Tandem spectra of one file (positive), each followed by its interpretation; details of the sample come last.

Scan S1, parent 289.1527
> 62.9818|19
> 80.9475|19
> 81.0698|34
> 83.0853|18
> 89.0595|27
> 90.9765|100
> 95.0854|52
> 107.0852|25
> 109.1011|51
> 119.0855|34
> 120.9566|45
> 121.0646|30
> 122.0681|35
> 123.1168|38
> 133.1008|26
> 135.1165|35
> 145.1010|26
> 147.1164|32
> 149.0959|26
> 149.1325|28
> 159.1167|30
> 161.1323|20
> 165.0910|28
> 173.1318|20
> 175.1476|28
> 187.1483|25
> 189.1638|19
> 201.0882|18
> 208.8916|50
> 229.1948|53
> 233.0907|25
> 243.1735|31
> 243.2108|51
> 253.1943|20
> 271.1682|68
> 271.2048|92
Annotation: Neutral losses: C4H8 to 233.0907. By mass alone: 173.1318 C13H17+, 161.1323 C12H17+, 159.1167 C12H15+, 149.1325 C11H17+, 149.0959 C10H13O+, 147.1164 C11H15+, 145.1010 C11H13+, 135.1165 C10H15+, 133.1008 C10H13+, 123.1168 C9H15+, 121.0646 C8H9O+, 119.0855 C9H11+, 109.1011 C8H13+, 107.0852 C8H11+, 95.0854 C7H11+, 89.0595 C4H9O2+, 83.0853 C6H11+, 81.0698 C6H9+. Possible markers: 89.0595 (polyethylene glycol unit). It comes off at 1170 s.

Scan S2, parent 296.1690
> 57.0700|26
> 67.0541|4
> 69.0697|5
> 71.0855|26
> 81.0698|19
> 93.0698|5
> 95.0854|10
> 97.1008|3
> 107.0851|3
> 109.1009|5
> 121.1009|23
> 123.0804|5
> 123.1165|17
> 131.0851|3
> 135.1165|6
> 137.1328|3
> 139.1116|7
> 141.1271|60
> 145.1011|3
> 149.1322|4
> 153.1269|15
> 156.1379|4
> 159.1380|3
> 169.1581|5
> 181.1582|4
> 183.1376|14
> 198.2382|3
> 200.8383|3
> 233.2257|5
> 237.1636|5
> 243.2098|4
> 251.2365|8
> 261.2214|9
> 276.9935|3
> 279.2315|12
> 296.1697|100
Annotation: By mass alone: 159.1380 C9H19O2+, 156.1379 C9H18NO+, 149.1322 C11H17+, 145.1011 C11H13+, 141.1271 C9H17O+, 139.1116 C9H15O+, 135.1165 C10H15+, 131.0851 C10H11+, 123.1165 C9H15+, 123.0804 C8H11O+, 121.1009 C9H13+, 109.1009 C8H13+, 107.0851 C8H11+, 97.1008 C7H13+, 95.0854 C7H11+, 93.0698 C7H9+, 81.0698 C6H9+, 71.0855 C5H11+, 69.0697 C5H9+, 67.0541 C5H7+, 57.0700 C4H9+. Formula candidates: C12H26NO7+, score 0.29. It comes off at 1166 s.

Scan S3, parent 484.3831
> 57.0699|24 C4H9+
> 71.0854|40 C5H11+
> 73.0646|5 C4H9O+
> 83.0853|9 C6H11+
> 85.1011|44 C6H13+
> 87.0438|3
> 89.0596|100 C4H9O2+
> 99.1168|6 C7H15+
> 107.0698|2
> 117.0905|4 C6H13O2+
> 133.0857|68 C6H13O3+
> 141.1634|7 C10H21+
> 177.1118|15 C8H17O4+
> 185.1892|2
> 327.2007|3
Annotation: [M+NH4]+ of C24H50O8; a weak lead is CCCCCCCCCCOCCOCCOCCOCCOCCOCCOCCO or something close to it. Likely class: Organooxygen compounds. Estimated probability 0.67. It comes off at 1172 s.
Chance of each structure for C24H50O8 [M+NH4]+: 0.67 CCCCCCCCCCOCCOCCOCCOCCOCCOCCOCCO | 0.33 not listed

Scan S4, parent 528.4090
> 57.0700|17 C4H9+
> 71.0854|25 C5H11+
> 73.0647|4 C4H9O+
> 83.0854|6 C6H11+
> 85.1010|29 C6H13+
> 87.0439|3
> 89.0596|62 C4H9O2+
> 99.1166|4
> 117.0910|4
> 133.0857|43 C6H13O3+
> 141.1633|5 C10H21+
> 177.1117|10 C8H17O4+
> 240.0271|100
> 311.1255|6
Annotation: Ion formula C26H58NO9+; adduct and structure open. Likely class: Organooxygen compounds. Estimated probability 0.98. It comes off at 1172 s.

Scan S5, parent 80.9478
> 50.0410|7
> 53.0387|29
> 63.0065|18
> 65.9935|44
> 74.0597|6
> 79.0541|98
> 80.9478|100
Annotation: No annotation. It comes off at 1164 s.

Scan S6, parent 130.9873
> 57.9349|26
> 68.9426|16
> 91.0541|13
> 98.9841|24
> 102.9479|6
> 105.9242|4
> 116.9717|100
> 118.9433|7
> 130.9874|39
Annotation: Likely inorganic or metal-containing ion. Estimated probability 0.80. It comes off at 1157 s.

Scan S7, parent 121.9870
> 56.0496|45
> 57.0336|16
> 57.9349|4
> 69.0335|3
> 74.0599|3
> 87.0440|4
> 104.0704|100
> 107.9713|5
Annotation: Likely inorganic or metal-containing ion. A better scan would help confirm this. Estimated probability 0.78. It comes off at 1164 s.

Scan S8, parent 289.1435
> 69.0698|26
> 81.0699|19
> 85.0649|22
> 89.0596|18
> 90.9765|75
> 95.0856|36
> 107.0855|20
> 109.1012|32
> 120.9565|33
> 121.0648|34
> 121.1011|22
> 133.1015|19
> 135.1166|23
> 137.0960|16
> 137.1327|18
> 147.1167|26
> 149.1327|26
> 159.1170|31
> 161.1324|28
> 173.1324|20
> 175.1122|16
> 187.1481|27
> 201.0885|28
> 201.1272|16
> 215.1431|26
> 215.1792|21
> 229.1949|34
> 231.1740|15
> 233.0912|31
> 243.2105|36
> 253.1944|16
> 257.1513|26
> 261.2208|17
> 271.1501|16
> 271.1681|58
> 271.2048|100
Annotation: Tentative composition C12H26NaO4S+. A better scan would help confirm this. It comes off at 1161 s.

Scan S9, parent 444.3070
> 55.0544|12 C4H7+
> 57.0700|36 C4H9+
> 59.0491|6 C3H7O+
> 65.9872|3
> 83.0854|29 C6H11+
> 98.9841|4 H4O4P+
> 101.0960|62 C6H13O+
> 124.9999|4
> 143.0102|16 C2H8O5P+
> 199.0727|100 C6H16O5P+
> 229.8891|4
> 233.1500|4
> 240.0273|52
> 299.1613|31 C12H28O6P+
> 399.2518|6
> 399.7522|4
> 408.2581|8
> 412.2537|5
> 444.3102|7 C20H47NO7P+ (precursor)
Annotation: Likely formula C20H43O7P ([M+NH4]+, ion C20H47NO7P+). A better scan would help confirm this. Estimated probability 0.78. It comes off at 1160 s.

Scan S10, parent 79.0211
> 61.0107|18 C2H5S+ loss of H2O
> 62.0185|4
> 62.9899|2
> 63.9977|53
> 79.0211|100 C2H7OS+ (precursor)
Annotation: [M+H]+ of C2H6OS: Dimethyl sulfoxide, C[S+](C)[O-]. Estimated probability 0.90. It comes off at 1172 s.
Chance of each structure for C2H6OS [M+H]+: 0.90 Dimethyl sulfoxide, C[S+](C)[O-] | 0.10 not listed

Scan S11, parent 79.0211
> 61.0107|18 C2H5S+ loss of H2O
> 62.0184|4
> 62.9899|2 CH3OS+ loss of CH4
> 63.9977|54
> 79.0211|100 C2H7OS+ (precursor)
Annotation: [M+H]+ of C2H6OS: Dimethyl sulfoxide, C[S+](C)[O-]. Estimated probability 0.90. It comes off at 1161 s.
Chance of each structure for C2H6OS [M+H]+: 0.90 Dimethyl sulfoxide, C[S+](C)[O-] | 0.10 not listed

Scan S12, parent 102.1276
> 56.0496|1
> 58.0652|4 C3H8N+ loss of C3H8
> 72.0807|2 C4H10N+ loss of C2H6
> 74.0599|4
> 74.0963|10 C4H12N+ loss of C2H4
> 102.1276|100 C6H16N+ (precursor)
Annotation: [M+H]+ of C6H15N, probably Triethylamine, CCN(CC)CC. Likely class: Organonitrogen compounds. Estimated probability 0.76. It comes off at 1173 s.
Chance of each structure for C6H15N [M+H]+: 0.76 Triethylamine, CCN(CC)CC | 0.24 not listed

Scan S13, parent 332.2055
> 60.0808|5
> 87.0443|2
> 89.0595|67 C4H9O2+ from *CCOCCO
> 93.0698|6 C7H9+
> 107.0700|4
> 117.0194|2
> 121.0646|100 C8H9O+ from *CCOc1ccccc1
> 133.0858|43 C6H13O3+ from *CCOCCOCCO
> 136.1197|2
> 147.0802|4 C10H11O+
> 165.0907|61 C10H13O2+ from *CCOCCOc1ccccc1
> 177.1118|4
> 209.1169|8
> 210.2148|5
> 292.1320|2
> 315.1799|9 C16H27O6+ loss of NH3
> 318.2130|3
Annotation: [M+NH4]+ of C16H26O6, probably 2-[2-[2-[2-(2-phenoxyethoxy)ethoxy]ethoxy]ethoxy]ethanol, OCCOCCOCCOCCOCCOc1ccccc1. Likely class: Phenol ethers. Estimated probability 0.75. It comes off at 1166 s.
Chance of each structure for C16H26O6 [M+NH4]+: 0.75 2-[2-[2-[2-(2-phenoxyethoxy)ethoxy]ethoxy]ethoxy]ethanol, OCCOCCOCCOCCOCCOc1ccccc1 | 0.25 not listed

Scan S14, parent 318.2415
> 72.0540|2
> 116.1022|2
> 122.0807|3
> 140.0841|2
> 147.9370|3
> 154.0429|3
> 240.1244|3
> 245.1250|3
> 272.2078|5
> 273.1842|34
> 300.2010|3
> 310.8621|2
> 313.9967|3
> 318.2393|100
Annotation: Neutral losses: C2H7N to 273.1842. It comes off at 1165 s.

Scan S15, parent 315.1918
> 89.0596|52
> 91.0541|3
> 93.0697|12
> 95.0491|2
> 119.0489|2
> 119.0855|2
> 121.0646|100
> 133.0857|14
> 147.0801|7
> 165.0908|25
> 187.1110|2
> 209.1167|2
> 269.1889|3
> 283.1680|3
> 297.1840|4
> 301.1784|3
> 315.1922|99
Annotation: By mass alone: 133.0857 C6H13O3+, 121.0646 C8H9O+, 93.0697 C7H9+, 89.0596 C4H9O2+. Possible markers: 89.0596 (polyethylene glycol unit). It comes off at 1171 s.

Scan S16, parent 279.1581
> 57.0700|25 C4H9+
> 67.0540|9 C5H7+
> 69.0698|8 C5H9+
> 71.0853|9 C5H11+
> 80.9477|7
> 81.0697|16 C6H9+
> 93.0697|7 C7H9+
> 95.0854|14 C7H11+
> 99.0803|5 C6H11O+
> 107.0852|8 C8H11+
> 109.1010|15 C8H13+
> 119.0856|7 C9H11+
> 121.1009|13 C9H13+
> 123.1165|13 C9H15+
> 124.9122|5
> 135.1165|13 C10H15+
> 141.1272|15 C9H17O+
> 147.1165|7 C11H15+
> 149.0231|77 C8H5O3+
> 149.1321|8 C11H17+
> 153.1272|8 C10H17O+
> 161.1321|6 C12H17+
> 167.0851|14 C13H11+
> 179.0851|9 C14H11+
> 195.0803|28 C14H11O+ loss of C2H12O3
> 201.1634|5 C15H21+ loss of CH2O4
> 220.1772|8
> 223.0749|100
> 233.0592|16
> 233.1893|6
> 244.1476|5
> 251.0695|22
> 261.1634|8
> 261.1840|10
> 261.2210|24
> 279.1562|14 C16H23O4+ (precursor)
Annotation: Ion formula C16H23O4+; adduct and structure open. Likely class: Benzene and substituted derivatives. Estimated probability 0.99. It comes off at 1167 s.
Chance of each structure for C16H22O4 [M+H]+: 0.07 Diisobutyl phthalate, CC(C)COC(=O)c1ccccc1C(=O)OCC(C)C | 0.05 Octyl hydrogen phthalate, CCCCCCCCOC(=O)c1ccccc1C(=O)O | 0.05 2-Methyl butyl propyl phthalate, CCCOC(=O)c1ccccc1C(=O)OCC(C)CC | 0.04 MEHP, CCCCC(CC)COC(=O)c1ccccc1C(=O)O | 0.79 not listed

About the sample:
Mass spectrometer: Q Exactive HF
Study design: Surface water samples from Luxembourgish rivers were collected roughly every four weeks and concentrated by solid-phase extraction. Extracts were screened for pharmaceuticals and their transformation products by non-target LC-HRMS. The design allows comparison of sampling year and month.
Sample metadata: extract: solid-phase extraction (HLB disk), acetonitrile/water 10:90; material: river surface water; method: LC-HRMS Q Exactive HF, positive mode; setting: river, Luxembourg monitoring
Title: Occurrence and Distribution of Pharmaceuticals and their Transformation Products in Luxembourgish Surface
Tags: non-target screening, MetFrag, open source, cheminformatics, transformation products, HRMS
